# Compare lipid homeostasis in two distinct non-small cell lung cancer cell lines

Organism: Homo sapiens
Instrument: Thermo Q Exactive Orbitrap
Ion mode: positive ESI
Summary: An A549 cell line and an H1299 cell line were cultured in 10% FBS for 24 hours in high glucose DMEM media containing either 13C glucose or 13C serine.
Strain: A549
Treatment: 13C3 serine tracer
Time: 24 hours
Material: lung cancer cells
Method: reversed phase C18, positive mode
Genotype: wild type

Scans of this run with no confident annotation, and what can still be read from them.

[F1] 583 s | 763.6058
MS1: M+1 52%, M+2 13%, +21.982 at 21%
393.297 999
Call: Tentative composition C44H84NaO8+. Another ion of the same compound would help confirm this. Estimated probability 0.56.
Peak assignments: 393.297 C22H42NaO4+

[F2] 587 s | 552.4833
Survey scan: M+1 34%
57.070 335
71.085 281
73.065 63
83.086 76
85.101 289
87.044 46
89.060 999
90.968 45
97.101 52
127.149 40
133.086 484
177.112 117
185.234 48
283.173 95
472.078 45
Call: Tentatively CCCCCCCCCCCCCCCCCCOCCOCCOCCOCCOCCOCCO or a related isomer (C30H62O7, [M+NH4]+). Likely class: Organooxygen compounds. Estimated probability 0.66.
Structure candidates for C30H62O7 [M+NH4]+, most likely first: 66% CCCCCCCCCCCCCCCCCCOCCOCCOCCOCCOCCOCCO; 34% none of these
Peak assignments: 127.149 C9H19+; 97.101 C7H13+; 87.044 C4H7O2+; 85.101 C6H13+; 83.086 C6H11+; 73.065 C4H9O+; 71.085 C5H11+; 57.070 C4H9+

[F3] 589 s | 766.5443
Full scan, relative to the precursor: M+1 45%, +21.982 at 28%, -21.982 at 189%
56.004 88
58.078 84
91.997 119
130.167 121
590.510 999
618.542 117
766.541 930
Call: Likely formula C41H77NO10 ([M+Na]+, ion C41H77NNaO10+). Likely class: Sphingolipids. Another ion of the same compound would help confirm this. Estimated probability 0.87.
Peak assignments: 766.541 C41H77NNaO10+ (precursor); 618.542 C37H73NNaO4+; 590.510 C35H69NNaO4+; 91.997 CH2NO4+

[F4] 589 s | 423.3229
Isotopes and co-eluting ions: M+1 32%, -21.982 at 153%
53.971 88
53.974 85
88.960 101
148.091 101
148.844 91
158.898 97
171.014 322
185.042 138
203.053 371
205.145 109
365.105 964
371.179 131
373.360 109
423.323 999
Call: Composition C27H44NaO2+; not identified further. Another ion of the same compound would help confirm this. Some main peaks are unassigned, so the spectrum may be mixed.

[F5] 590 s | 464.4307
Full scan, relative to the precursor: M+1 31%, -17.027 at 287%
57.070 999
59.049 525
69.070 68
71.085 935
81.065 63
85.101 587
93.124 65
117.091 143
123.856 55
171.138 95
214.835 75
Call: Likely formula C26H54O5 ([M+NH4]+, ion C26H58NO5+). Likely class: Organooxygen compounds. Estimated probability 0.82.
Structure candidates for C26H54O5 [M+NH4]+, most likely first: 15% CCCCCCCCCCCCCCOCC(C)OCC(C)OCC(C)OCC(C)O (in silico); 85% none of these
Peak assignments: 171.138 C10H19O2+; 117.091 C6H13O2+; 85.101 C6H13+; 71.085 C5H11+; 69.070 C5H9+; 59.049 C3H7O+; 57.070 C4H9+

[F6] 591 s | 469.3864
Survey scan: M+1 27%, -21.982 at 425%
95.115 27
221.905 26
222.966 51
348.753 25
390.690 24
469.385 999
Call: Tentative composition C26H54NaO5+. Another ion of the same compound would help confirm this.

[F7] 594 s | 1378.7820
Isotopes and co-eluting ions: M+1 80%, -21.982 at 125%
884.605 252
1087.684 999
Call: Likely formula C65H117N3O26 ([M+Na]+, ion C65H117N3NaO26+). Estimated probability 0.82.
Structure candidates for C65H117N3O26 [M+Na]+, most likely first: 45% GM2 d18:1/16:0, CCCCCCCCCCCCCC=CC(O)C(COC1OC(CO)C(OC2OC(CO)C(OC3OC(CO)C(O)C(O)C3NC(C)=O)C(OC3(C(=O)O)CC(O)C(NC(C)=O)C(C(O)C(O)CO)O3)C2O)C(O)C1O)NC(=O)CCCCCCCCCCCCCCC; 15% GM2 d20:0/14:1, CCCCC=CCCCCCCCC(=O)NC(COC1OC(CO)C(OC2OC(CO)C(OC3OC(CO)C(O)C(O)C3NC(C)=O)C(OC3(C(=O)O)CC(O)C(NC(C)=O)C(C(O)C(O)CO)O3)C2O)C(O)C1O)C(O)CCCCCCCCCCCCCCCCC; 6% CCCCCCCCCCCCCC=CC(O)C(COC1OC(CO)C(OC2OC(CO)C(OC3OC(COC4(C(=O)O)CC(O)C(NC(C)=O)C(C(O)C(O)CO)O4)C(O)C(O)C3NC(C)=O)C(O)C2O)C(O)C1O)NC(=O)CCCCCCCCCCCCCCC; 34% none of these

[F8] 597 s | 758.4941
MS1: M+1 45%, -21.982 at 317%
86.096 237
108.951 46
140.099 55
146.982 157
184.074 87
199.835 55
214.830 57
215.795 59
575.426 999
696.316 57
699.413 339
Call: A weak lead: PC 30:1;O2, C38H74NO10P, [M+Na]+. Another ion of the same compound would help confirm this. Estimated probability 0.76.
Peak assignments: 575.426 C33H60NaO6+; 146.982 C2H5NaO4P+; 86.096 C5H12N+

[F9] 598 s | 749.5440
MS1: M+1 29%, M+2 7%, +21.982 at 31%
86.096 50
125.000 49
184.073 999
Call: Small ions: 86.096 C5H12N+. Candidate ion formulas, none certain: C39H78N2O9P+, score 0.11.

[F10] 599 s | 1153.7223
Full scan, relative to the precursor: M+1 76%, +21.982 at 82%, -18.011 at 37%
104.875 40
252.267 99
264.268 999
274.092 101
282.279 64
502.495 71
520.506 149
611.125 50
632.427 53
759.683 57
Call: Tentatively GM3 d18:1/16:0, CCCCCCCCCCCCCC=CC(O)C(COC1OC(CO)C(OC2OC(CO)C(O)C(OC3(C(=O)O)CC(O)C(NC(C)=O)C(C(O)C(O)CO)O3)C2O)C(O)C1O)NC(=O)CCCCCCCCCCCCCCC or a related isomer (C57H104N2O21, [M+H]+). Likely class: Sphingolipids. Estimated probability 0.63.
Structure candidates for C57H104N2O21 [M+H]+, most likely first: 63% GM3 d18:1/16:0, CCCCCCCCCCCCCC=CC(O)C(COC1OC(CO)C(OC2OC(CO)C(O)C(OC3(C(=O)O)CC(O)C(NC(C)=O)C(C(O)C(O)CO)O3)C2O)C(O)C1O)NC(=O)CCCCCCCCCCCCCCC; 37% none of these
Peak assignments: 282.279 C18H36NO+; 274.092 C11H16NO7+; 264.268 C18H34N+; 252.267 C17H34N+

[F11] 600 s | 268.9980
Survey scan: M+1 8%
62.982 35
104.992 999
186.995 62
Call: Probably not a sample metabolite as such: salt cluster ion, C6H9O6Na4+. Estimated probability 0.97.

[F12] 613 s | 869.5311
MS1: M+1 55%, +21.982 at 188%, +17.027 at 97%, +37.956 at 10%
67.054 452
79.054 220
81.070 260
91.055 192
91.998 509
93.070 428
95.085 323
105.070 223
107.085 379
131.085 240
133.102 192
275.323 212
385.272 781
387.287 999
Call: Tentative composition C50H78O10P+.
Peak assignments: 387.287 C25H39O3+; 133.102 C10H13+; 131.085 C10H11+; 107.085 C8H11+; 105.070 C8H9+; 95.085 C7H11+; 93.070 C7H9+; 91.055 C7H7+; 81.070 C6H9+; 79.054 C6H7+; 67.054 C5H7+

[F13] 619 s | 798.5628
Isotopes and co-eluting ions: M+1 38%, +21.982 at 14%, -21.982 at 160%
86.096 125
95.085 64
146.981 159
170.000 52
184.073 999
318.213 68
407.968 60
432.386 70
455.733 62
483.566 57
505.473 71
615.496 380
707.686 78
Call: Tentative composition C42H82NNaO9P+. Another ion of the same compound would help confirm this. Estimated probability 0.78.
Peak assignments: 170.000 C6H5NO3P+; 146.981 C2H5NaO4P+; 95.085 C7H11+; 86.096 C5H12N+

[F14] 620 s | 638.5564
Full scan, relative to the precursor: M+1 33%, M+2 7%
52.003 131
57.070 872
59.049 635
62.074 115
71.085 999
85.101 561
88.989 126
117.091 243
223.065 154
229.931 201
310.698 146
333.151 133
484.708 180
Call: Likely formula C35H72O8 ([M+NH4]+, ion C35H76NO8+). Estimated probability 0.84.
Structure candidates for C35H72O8 [M+NH4]+, most likely first: 16% CCCCCCCCCCCCCCOCC(C)OCC(C)OCC(C)OCC(C)OCC(C)OCC(C)OCC(C)O (in silico); 84% none of these
Peak assignments: 117.091 C6H13O2+; 85.101 C6H13+; 71.085 C5H11+; 59.049 C3H7O+; 57.070 C4H9+

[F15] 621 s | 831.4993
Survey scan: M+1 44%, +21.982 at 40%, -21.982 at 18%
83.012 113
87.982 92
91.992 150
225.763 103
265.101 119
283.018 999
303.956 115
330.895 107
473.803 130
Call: Likely formula C41H77O13P ([M+Na]+, ion C41H77NaO13P+). Estimated probability 0.72.
Peak assignments: 283.018 C6H13NaO9P+; 265.101 C21H13+; 83.012 C4H3O2+

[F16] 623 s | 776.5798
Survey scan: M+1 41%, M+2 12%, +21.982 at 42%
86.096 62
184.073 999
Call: Probably PC 34:1;O, C42H82NO9P, as [M+H]+. Estimated probability 0.74.
Peak assignments: 184.073 C5H15NO4P+; 86.096 C5H12N+

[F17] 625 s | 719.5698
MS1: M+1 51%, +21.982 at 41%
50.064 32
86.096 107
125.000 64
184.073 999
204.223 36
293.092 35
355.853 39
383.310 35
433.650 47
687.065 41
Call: Likely formula C39H79N2O7P ([M+H]+, ion C39H80N2O7P+). Estimated probability 0.89.
Peak assignments: 184.073 C5H15NO4P+; 125.000 C2H6O4P+; 86.096 C5H12N+

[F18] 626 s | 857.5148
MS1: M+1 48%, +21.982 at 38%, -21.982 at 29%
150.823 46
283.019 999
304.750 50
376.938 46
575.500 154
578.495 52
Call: A weak lead: PI 34:2, C43H79O13P, [M+Na]+. Estimated probability 0.61.
Peak assignments: 283.019 C6H13NaO9P+

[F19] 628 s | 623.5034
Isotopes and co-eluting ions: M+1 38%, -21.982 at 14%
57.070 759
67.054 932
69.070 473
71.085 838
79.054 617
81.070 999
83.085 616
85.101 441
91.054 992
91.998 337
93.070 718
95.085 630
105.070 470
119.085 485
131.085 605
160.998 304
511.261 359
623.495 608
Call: Candidate ion formulas, none certain: C41H67O4+, score 0.69. If C41H67O4+: assigned ions: 131.085 C10H11+, 119.085 C9H11+, 105.070 C8H9+, 95.085 C7H11+, 93.070 C7H9+, 91.054 C7H7+, 85.101 C6H13+, 83.085 C6H11+, 81.070 C6H9+, 79.054 C6H7+, 71.085 C5H11+, 69.070 C5H9+, 67.054 C5H7+, 57.070 C4H9+.

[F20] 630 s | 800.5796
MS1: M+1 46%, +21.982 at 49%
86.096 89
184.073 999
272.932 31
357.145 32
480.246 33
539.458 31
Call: Tentative composition C44H83NO9P+. Likely class: Glycerophospholipids. Estimated probability 0.88.
Peak assignments: 184.073 C5H15NO4P+; 86.096 C5H12N+

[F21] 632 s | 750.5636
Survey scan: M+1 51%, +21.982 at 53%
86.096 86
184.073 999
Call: Composition C40H81NO9P+; not identified further. Likely class: Glycerophospholipids. Estimated probability 1.00.
Peak assignments: 184.073 C5H15NO4P+; 86.096 C5H12N+

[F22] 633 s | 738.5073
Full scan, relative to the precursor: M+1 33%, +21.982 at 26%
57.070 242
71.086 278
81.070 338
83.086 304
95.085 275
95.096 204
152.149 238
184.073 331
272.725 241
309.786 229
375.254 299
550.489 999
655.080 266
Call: Small ions: 95.085 C7H11+, 83.086 C6H11+, 81.070 C6H9+, 71.086 C5H11+, 57.070 C4H9+.

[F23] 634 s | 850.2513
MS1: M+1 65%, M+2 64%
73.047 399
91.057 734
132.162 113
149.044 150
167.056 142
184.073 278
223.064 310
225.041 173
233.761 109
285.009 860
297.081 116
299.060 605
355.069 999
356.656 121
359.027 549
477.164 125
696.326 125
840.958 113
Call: Reads as siloxane background ion. Estimated probability 0.95.

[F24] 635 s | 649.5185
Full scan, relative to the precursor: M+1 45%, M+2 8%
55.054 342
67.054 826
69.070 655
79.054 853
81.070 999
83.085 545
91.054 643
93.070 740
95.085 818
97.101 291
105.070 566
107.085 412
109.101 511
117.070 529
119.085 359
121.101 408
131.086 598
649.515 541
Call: Likely formula C43H70O5 ([M+H-H2O]+, ion C43H69O4+). Likely class: Glycerolipids. Estimated probability 0.87.
Peak assignments: 649.515 C43H69O4+ (precursor); 131.086 C10H11+; 121.101 C9H13+; 119.085 C9H11+; 117.070 C9H9+; 109.101 C8H13+; 107.085 C8H11+; 105.070 C8H9+; 97.101 C7H13+; 95.085 C7H11+; 93.070 C7H9+; 91.054 C7H7+; 83.085 C6H11+; 81.070 C6H9+; 79.054 C6H7+; 69.070 C5H9+; 67.054 C5H7+; 55.054 C4H7+

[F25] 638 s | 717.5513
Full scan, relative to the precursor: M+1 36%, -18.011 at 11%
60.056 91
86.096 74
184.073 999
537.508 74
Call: Tentative composition C39H78N2O7P+.
Peak assignments: 184.073 C5H15NO4P+; 86.096 C5H12N+
